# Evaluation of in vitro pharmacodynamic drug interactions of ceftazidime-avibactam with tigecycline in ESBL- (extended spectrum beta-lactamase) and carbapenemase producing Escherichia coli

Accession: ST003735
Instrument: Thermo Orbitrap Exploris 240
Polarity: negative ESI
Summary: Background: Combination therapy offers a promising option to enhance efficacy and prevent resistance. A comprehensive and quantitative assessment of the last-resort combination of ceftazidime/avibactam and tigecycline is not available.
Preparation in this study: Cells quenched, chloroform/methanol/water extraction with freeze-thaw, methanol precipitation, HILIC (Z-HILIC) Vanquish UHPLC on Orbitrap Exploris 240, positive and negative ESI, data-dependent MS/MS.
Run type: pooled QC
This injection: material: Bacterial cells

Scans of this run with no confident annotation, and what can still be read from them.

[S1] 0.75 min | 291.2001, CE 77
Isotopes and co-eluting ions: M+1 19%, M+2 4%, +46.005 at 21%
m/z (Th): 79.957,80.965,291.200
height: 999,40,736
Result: C15H31O3S-; most likely C15H32O3S as [M-H]-. No structure assigned. Class: Organic sulfonic acids and derivatives.
Candidates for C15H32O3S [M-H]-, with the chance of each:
- pentadecane-1-sulfonic acid, CCCCCCCCCCCCCCCS(=O)(=O)O, p=0.30
- pentadecane-4-sulfonic acid, CCCCCCCCCCCC(CCC)S(=O)(=O)O, p=0.03
- not listed, p=0.67
Assigned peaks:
- 80.965 HO3S-
- 291.200 C15H31O3S- precursor

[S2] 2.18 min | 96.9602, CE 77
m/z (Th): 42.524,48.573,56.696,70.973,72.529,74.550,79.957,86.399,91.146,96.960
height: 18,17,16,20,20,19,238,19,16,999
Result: Ion formula HO4S-; adduct and structure open. Possibly formed in the source.

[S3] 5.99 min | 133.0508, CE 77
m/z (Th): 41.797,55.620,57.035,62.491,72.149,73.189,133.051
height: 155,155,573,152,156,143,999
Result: Ion formula C5H9O4-; adduct and structure open. A better scan would help confirm this. The spectrum may be mixed.

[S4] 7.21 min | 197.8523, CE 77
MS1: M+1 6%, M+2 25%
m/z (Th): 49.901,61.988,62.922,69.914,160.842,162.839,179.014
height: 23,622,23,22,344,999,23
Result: Reads as inorganic or metal-containing ion.

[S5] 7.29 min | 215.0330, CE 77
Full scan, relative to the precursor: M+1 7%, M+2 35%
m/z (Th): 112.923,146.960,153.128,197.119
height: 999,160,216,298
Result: Tentative composition C5H12O7P-.

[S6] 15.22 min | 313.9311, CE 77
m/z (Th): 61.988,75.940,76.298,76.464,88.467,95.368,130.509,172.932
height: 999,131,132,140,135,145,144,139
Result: Tentative composition C5H5N3O7PS2-.
Assigned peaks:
- 172.932 CH2O6PS- (C4H3N3OS lost)
